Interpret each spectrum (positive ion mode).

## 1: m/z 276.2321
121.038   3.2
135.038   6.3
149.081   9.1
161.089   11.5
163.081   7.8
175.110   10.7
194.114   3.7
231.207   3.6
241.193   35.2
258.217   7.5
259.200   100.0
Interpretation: The ion is C18H30NO+. A better scan would help confirm this. Some main peaks are unassigned, so the spectrum may be mixed. RT = 568 s

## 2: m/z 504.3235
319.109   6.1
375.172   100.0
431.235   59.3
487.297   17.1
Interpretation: Tentative composition C29H47NO4P+. RT = 569 s.
Chance of each structure for C29H43O4P [M+NH4]+: CC(C)(C)c1cc2c(c(C(C)(C)C)c1)OP(=O)(O)Oc1c(cc(C(C)(C)C)cc1C(C)(C)C)C2 (0.47); not listed (0.53)
Peak formulas, by exact mass: 319.109 = C17H20O4P+; 375.172 = C21H28O4P+; 431.235 = C25H36O4P+; 487.297 = C29H44O4P+

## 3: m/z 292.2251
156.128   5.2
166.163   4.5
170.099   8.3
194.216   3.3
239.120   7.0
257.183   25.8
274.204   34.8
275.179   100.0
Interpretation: Tentative composition C16H31NNaO2+. Another ion of the same compound would help confirm this. Some main peaks are unassigned, so the spectrum may be mixed. RT = 572 s

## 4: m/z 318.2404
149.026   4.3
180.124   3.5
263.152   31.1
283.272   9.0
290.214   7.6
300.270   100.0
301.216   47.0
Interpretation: The ion is C18H33NNaO2+. Another ion of the same compound would help confirm this. RT = 587 s

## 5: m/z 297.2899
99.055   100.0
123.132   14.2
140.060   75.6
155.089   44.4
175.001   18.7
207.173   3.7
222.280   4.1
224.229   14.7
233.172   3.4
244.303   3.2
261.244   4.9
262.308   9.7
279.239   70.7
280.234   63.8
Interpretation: Tentative composition C18H37N2O+. Some main peaks are unassigned, so the spectrum may be mixed. RT = 590 s

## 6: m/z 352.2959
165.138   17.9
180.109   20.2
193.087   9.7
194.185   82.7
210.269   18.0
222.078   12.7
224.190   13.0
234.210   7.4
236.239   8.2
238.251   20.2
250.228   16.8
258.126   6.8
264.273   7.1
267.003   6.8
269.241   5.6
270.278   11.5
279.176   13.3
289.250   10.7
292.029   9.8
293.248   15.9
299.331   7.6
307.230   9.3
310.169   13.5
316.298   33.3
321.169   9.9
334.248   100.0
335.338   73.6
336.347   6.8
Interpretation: Tentative composition C20H38N3O2+. A better scan would help confirm this. RT = 591 s

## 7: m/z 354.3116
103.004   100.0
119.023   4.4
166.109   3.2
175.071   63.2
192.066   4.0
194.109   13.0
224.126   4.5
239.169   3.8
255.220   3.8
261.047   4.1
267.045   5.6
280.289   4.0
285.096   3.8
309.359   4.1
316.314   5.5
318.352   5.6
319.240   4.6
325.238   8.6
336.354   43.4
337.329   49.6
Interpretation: Reads as siloxane background ion. A better scan would help confirm this. RT = 592 s

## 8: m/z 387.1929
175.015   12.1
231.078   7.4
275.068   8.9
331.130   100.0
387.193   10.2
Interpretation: Neutral losses: C4H8 to 331.130. Tentative formulas, best first: C19H32O6P+ 0.58; C24H28NaO3+ 0.09. If C19H32O6P+: assigned ions: 331.130 C15H24O6P+, 275.068 C11H16O6P+, 231.078 C10H16O4P+, 175.015 C6H8O4P+. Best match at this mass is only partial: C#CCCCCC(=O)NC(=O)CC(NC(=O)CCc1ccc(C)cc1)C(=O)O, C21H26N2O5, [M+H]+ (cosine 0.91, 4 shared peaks). RT = 593 s

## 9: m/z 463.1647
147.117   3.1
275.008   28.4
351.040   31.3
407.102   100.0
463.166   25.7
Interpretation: Neutral losses: C4H8 to 407.102. Tentative formulas, best first: C20H33O8P2+ 0.32. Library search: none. RT = 596 s

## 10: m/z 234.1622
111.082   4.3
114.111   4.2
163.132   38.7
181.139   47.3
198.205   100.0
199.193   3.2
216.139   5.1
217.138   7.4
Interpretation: Tentative composition C12H25ClNO+. A better scan would help confirm this. Some main peaks are unassigned, so the spectrum may be mixed. RT = 613 s

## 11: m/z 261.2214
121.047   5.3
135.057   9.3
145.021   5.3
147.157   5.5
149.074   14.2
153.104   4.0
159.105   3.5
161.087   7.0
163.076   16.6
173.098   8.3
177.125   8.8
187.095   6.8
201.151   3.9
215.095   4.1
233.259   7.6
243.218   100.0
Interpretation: The ion is C18H29O+. A better scan would help confirm this. Some main peaks are unassigned, so the spectrum may be mixed. RT = 623 s

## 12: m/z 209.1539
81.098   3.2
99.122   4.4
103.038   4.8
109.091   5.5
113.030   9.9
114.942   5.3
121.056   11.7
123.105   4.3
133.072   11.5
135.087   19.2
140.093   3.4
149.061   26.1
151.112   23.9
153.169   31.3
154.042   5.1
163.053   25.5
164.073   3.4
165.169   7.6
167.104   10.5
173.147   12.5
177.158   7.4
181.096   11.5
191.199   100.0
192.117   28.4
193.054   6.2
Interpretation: The ion is C13H21O2+. A better scan would help confirm this. Some main peaks are unassigned, so the spectrum may be mixed. RT = 626 s

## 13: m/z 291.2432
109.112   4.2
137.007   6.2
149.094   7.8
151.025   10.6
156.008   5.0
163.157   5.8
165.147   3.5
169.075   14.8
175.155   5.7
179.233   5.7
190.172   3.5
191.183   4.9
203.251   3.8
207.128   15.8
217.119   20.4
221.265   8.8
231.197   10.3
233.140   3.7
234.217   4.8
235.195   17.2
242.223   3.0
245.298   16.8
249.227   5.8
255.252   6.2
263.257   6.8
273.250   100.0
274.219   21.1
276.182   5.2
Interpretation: Tentative composition C18H31N2O+. A better scan would help confirm this. Some main peaks are unassigned, so the spectrum may be mixed. RT = 627 s

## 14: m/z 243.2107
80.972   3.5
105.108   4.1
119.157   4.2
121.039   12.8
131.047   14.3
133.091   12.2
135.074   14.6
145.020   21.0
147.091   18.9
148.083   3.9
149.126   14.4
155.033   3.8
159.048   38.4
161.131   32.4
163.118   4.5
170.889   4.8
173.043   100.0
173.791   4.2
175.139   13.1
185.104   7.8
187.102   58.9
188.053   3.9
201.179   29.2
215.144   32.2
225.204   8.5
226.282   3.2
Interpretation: The ion is C18H27+. A better scan would help confirm this. Some main peaks are unassigned, so the spectrum may be mixed. RT = 629 s

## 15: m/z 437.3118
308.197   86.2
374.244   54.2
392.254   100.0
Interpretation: Tentative composition C23H41N4O4+. RT = 631 s.
Peak formulas, by exact mass: 308.197 = C16H26N3O3+; 374.244 = C21H32N3O3+; 392.254 = C21H34N3O4+

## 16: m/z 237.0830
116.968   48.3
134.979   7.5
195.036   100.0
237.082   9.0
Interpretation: Likely calcium adduct ion: CaC8H21O3S+. RT = 632 s

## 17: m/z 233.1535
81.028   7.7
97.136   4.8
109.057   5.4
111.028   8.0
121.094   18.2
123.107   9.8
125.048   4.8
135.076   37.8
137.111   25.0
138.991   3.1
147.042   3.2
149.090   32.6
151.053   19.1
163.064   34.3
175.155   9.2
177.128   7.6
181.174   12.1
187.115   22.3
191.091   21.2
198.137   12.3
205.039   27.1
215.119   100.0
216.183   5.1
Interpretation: The ion is C15H21O2+. A better scan would help confirm this. Some main peaks are unassigned, so the spectrum may be mixed. RT = 635 s

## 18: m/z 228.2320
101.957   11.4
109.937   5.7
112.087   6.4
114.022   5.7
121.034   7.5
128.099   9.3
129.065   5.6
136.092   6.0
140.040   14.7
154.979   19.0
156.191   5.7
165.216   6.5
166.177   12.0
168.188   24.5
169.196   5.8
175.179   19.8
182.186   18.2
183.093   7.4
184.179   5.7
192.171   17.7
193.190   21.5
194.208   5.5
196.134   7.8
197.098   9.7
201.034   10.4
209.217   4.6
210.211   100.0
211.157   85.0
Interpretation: Tentative composition C14H30NO+. Some main peaks are unassigned, so the spectrum may be mixed. RT = 636 s

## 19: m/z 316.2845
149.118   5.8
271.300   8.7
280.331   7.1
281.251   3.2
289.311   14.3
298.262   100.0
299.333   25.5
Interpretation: Tentative composition C18H38NO3+. Some main peaks are unassigned, so the spectrum may be mixed. RT = 642 s

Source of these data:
Sample origin: Homo sapiens
Mass spectrometer: LTQ Orbitrap Velos
Treatment: MERS-CoV delta4b mutant infection
Material: Calu-3 2B4 cells
Method: lipidomics, positive mode
Time: 7 hours
Dataset: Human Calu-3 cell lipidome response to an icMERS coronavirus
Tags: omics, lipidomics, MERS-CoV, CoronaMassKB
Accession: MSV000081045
